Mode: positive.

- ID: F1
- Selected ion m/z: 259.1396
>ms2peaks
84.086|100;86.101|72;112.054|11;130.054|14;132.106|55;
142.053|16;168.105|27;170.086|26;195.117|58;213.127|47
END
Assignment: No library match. Formula: undetermined. tR 33 s.

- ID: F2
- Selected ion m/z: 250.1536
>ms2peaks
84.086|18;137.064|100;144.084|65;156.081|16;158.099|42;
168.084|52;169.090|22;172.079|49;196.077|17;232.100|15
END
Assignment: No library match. Formula: undetermined. tR 152 s.

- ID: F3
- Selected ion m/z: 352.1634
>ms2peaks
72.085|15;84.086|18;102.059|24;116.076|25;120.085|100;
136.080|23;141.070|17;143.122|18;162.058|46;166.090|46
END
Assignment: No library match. Formula: undetermined. tR 157 s.

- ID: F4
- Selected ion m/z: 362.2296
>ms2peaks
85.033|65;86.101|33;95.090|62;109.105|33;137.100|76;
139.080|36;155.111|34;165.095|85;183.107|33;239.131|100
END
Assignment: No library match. Formula: undetermined. tR 181 s.

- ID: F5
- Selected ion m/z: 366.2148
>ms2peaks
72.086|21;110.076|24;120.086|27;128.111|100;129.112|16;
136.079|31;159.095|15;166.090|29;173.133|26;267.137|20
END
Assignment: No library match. Formula: undetermined. tR 196 s.

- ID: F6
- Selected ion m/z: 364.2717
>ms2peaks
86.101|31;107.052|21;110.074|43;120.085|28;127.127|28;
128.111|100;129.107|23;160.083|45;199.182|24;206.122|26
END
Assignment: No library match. Formula: undetermined. tR 198 s.

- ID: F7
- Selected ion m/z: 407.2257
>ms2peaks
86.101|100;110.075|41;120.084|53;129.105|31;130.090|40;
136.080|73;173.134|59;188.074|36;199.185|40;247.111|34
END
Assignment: Tentative composition C18H32N4NaO5+. This ion alone may not settle the call. Much of the strong signal is not assigned to this ion. tR 201 s.

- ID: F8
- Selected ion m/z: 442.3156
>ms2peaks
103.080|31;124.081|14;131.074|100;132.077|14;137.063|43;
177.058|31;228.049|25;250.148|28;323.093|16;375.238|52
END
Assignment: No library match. Formula: undetermined. tR 275 s.

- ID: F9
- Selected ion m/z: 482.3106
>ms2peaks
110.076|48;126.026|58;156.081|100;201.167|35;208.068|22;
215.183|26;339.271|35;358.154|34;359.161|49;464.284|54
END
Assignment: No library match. Formula: undetermined. tR 277 s.

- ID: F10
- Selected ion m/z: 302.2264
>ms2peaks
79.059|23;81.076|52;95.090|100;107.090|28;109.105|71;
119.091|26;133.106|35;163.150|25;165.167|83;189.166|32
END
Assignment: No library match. Formula: undetermined. tR 335 s.

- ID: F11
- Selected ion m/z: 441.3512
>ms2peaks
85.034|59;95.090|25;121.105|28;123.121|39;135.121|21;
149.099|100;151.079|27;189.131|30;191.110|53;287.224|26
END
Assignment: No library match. Formula: undetermined. tR 358 s.

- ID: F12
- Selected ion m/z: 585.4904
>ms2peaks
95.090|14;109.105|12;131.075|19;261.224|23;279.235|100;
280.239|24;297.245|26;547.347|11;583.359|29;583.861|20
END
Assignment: Tentative composition C38H65O4+. This ion alone may not settle the call. Estimated probability 0.58. tR 450 s.

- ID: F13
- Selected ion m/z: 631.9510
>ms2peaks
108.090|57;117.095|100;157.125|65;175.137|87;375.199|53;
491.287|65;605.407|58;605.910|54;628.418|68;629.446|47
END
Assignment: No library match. Formula: undetermined. tR 483 s.

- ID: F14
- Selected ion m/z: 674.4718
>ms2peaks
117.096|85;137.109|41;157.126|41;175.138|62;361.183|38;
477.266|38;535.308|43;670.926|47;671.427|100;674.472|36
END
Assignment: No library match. Formula: undetermined. tR 496 s.

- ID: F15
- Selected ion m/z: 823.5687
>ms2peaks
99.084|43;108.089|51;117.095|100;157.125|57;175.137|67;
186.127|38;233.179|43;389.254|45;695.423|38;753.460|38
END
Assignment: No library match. Formula: undetermined. tR 535 s.

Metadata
Species: Mus musculus
Instrument: impact
Preparation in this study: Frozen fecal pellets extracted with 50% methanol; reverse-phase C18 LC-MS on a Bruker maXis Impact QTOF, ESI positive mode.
Latitude and longitude as deposited: 32.84 N, 117.26 W
Method: LC-MS C18 positive ESI, maXis Impact
Extract: 50% methanol
Infection phase: post
Health: healthy
Material: feces
Treatment: uninfected control
Time: day 21 post-infection
Keywords: Chagas, fecal, Trypanosoma cruzi
